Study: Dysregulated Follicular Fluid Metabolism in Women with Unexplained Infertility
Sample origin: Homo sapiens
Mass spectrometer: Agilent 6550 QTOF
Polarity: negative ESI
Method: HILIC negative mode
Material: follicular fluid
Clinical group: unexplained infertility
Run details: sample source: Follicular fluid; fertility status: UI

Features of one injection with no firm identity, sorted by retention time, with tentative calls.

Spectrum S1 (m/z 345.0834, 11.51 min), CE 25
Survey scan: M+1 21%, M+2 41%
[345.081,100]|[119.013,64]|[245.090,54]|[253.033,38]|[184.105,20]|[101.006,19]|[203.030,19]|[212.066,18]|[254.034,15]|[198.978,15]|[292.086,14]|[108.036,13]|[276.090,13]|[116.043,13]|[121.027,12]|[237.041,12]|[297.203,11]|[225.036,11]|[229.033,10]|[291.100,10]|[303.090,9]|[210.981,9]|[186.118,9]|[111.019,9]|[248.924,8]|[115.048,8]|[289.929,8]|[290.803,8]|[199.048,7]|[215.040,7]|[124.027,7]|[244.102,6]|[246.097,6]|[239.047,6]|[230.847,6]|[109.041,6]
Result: Small ions: 111.019 C4H3N2O2-.

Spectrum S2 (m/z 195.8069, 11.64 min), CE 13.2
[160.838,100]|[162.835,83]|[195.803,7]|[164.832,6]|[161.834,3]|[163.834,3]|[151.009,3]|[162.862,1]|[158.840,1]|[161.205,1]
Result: Reads as inorganic or metal-containing ion. Confidence 0.80.

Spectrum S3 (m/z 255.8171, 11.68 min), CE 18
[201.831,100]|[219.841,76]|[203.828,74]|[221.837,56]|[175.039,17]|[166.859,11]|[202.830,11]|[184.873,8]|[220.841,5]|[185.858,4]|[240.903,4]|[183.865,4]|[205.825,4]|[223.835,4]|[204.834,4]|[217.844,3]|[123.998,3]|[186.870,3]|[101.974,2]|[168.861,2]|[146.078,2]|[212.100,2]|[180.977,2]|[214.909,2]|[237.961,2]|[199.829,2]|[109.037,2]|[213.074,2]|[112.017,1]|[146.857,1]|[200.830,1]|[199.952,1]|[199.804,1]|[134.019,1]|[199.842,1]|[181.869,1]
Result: Reads as inorganic or metal-containing ion. Confidence 0.80.

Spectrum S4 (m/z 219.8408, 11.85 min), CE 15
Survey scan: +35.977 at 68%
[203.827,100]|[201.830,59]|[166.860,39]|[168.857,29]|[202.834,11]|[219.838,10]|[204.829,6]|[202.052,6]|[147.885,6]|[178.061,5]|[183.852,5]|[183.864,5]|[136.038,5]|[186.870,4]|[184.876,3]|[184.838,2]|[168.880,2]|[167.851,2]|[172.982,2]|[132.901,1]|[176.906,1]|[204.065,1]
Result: Reads as inorganic or metal-containing ion. Confidence 0.80.

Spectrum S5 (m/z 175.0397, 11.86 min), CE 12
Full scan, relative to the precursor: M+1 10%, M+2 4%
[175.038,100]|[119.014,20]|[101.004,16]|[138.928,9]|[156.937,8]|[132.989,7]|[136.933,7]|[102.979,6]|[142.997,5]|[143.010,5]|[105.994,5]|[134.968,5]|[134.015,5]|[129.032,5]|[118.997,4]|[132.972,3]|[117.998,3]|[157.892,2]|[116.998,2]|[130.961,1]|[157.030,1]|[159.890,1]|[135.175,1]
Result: The ion is C10H7O3-. This scan alone may not settle the call.

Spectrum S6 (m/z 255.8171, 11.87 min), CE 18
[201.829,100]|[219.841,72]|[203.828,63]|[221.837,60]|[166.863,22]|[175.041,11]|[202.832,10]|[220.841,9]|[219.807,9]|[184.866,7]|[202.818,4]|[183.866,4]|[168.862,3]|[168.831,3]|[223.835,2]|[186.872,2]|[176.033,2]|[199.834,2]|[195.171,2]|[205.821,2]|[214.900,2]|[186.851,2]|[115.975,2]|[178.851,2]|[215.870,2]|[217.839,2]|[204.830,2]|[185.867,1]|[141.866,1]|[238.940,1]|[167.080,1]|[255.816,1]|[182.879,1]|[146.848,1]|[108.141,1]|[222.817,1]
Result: Reads as inorganic or metal-containing ion. Confidence 0.80.

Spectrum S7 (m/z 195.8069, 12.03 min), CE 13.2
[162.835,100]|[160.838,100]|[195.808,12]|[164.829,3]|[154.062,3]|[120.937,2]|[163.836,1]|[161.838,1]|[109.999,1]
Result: Reads as inorganic or metal-containing ion. Confidence 0.80.

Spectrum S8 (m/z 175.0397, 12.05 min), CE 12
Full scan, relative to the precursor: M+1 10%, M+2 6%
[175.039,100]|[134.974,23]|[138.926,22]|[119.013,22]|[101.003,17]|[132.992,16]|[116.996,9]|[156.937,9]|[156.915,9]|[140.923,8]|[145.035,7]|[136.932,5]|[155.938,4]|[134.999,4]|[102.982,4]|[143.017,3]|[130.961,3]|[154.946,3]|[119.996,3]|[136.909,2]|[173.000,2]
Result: Tentative composition C10H7O3-. This scan alone may not settle the call.

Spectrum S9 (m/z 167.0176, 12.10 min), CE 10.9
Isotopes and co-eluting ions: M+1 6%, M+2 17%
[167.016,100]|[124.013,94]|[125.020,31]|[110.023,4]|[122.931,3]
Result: Likely magnesium adduct ion: MgC4H5N3O3-. This scan alone may not settle the call. Confidence 0.69.

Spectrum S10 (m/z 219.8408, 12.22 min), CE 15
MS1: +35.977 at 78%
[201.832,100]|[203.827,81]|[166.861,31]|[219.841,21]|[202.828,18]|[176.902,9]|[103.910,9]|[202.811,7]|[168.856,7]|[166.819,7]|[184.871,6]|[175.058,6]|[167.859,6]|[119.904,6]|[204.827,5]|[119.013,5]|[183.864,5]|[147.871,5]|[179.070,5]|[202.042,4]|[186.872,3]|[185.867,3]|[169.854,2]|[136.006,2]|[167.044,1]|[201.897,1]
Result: Reads as inorganic or metal-containing ion. Confidence 0.80.

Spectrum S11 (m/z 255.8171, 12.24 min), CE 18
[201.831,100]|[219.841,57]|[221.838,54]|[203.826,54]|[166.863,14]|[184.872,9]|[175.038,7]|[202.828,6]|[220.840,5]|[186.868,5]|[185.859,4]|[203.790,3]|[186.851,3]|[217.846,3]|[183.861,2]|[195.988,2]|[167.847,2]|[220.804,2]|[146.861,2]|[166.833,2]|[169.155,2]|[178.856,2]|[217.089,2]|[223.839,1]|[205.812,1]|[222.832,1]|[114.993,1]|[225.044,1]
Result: Reads as inorganic or metal-containing ion. Confidence 0.80.

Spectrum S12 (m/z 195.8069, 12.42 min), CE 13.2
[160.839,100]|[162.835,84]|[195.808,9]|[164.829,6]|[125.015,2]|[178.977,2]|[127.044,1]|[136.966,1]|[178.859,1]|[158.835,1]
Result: Reads as inorganic or metal-containing ion. Confidence 0.80.

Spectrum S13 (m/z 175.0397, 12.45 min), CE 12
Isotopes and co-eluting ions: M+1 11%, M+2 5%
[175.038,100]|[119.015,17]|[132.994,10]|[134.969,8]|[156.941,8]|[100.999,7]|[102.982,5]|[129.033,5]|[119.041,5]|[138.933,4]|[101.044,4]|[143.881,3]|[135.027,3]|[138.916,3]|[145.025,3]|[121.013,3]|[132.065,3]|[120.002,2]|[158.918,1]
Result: Tentative composition C10H7O3-. This scan alone may not settle the call.

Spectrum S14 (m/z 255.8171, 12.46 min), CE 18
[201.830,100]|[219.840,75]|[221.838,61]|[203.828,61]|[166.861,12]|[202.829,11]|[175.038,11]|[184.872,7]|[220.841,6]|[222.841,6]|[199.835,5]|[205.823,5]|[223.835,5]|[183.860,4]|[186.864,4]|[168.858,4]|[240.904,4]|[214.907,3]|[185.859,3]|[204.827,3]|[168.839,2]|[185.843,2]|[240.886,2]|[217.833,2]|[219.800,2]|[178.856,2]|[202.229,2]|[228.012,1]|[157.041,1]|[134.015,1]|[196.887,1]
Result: Reads as inorganic or metal-containing ion. Confidence 0.80.

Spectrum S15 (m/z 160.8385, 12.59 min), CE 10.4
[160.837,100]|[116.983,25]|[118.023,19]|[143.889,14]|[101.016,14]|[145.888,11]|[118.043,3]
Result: Reads as inorganic or metal-containing ion. Confidence 0.80.

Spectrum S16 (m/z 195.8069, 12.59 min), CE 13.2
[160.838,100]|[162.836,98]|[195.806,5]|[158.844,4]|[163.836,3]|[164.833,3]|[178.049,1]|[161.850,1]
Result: Reads as inorganic or metal-containing ion. Confidence 0.80.
